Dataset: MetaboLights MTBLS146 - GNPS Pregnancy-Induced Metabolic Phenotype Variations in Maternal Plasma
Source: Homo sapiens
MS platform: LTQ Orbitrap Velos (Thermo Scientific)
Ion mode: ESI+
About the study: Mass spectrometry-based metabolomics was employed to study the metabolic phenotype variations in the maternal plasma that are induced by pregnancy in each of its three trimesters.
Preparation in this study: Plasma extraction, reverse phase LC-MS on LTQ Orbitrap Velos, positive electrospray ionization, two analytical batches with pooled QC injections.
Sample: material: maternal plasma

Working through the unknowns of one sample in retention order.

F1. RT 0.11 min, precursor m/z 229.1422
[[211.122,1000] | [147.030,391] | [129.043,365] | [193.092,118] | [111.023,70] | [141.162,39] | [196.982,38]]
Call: Ion formula C12H21O4+; adduct and structure open. This scan alone may not settle the call. Much of the strong signal is not assigned to this ion.

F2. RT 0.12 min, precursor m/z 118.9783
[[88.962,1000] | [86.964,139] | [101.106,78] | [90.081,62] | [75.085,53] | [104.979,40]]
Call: Likely inorganic or metal-containing ion. Confidence 0.80.

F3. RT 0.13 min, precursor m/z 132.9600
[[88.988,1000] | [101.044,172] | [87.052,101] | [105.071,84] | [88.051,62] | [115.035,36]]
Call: Likely inorganic or metal-containing ion. This scan alone may not settle the call. Confidence 0.78.

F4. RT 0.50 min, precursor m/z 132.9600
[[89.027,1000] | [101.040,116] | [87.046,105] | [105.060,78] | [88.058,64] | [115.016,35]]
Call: Likely inorganic or metal-containing ion. This scan alone may not settle the call. Confidence 0.78.

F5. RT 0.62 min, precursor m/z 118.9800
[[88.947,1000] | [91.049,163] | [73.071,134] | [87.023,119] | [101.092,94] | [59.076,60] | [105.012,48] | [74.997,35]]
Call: Likely inorganic or metal-containing ion. This scan alone may not settle the call. Confidence 0.78.

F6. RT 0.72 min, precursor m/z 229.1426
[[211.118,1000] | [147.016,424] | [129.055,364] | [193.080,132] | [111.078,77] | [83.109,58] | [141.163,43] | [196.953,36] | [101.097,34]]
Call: Best ion formula, uncertain: C12H21O4+. This scan alone may not settle the call. Much of the strong signal is not assigned to this ion.

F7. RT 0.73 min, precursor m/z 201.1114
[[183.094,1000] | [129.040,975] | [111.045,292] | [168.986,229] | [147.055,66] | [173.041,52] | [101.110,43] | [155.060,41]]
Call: Best ion formula, uncertain: C10H17O4+. This scan alone may not settle the call. Much of the strong signal is not assigned to this ion.

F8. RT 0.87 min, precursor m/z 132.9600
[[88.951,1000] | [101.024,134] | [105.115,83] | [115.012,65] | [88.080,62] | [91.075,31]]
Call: Likely inorganic or metal-containing ion. This scan alone may not settle the call. Confidence 0.78.

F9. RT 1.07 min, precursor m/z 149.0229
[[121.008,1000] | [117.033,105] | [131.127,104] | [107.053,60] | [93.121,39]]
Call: Best ion formula, uncertain: C8H5O3+. This scan alone may not settle the call. Much of the strong signal is not assigned to this ion.

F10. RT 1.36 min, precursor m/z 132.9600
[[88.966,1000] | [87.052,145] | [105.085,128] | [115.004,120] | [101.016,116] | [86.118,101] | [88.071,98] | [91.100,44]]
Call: Likely inorganic or metal-containing ion. This scan alone may not settle the call. Confidence 0.78.

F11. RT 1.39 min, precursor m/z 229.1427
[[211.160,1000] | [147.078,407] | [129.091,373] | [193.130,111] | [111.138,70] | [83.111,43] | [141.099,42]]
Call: Best ion formula, uncertain: C12H21O4+. This scan alone may not settle the call. Much of the strong signal is not assigned to this ion.

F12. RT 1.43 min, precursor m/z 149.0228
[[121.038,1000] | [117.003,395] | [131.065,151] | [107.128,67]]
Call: Best ion formula, uncertain: C8H5O3+. This scan alone may not settle the call. Much of the strong signal is not assigned to this ion.

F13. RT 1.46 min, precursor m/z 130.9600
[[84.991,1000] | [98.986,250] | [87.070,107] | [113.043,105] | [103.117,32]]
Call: Likely inorganic or metal-containing ion. This scan alone may not settle the call. Confidence 0.78.

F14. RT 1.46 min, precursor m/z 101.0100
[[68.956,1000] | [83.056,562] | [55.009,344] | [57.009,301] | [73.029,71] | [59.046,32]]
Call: Likely inorganic or metal-containing ion. This scan alone may not settle the call. Confidence 0.78.

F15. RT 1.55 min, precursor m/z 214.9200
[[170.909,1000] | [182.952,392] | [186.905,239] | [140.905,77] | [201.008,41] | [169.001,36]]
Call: Likely inorganic or metal-containing ion. This scan alone may not settle the call. Confidence 0.78.
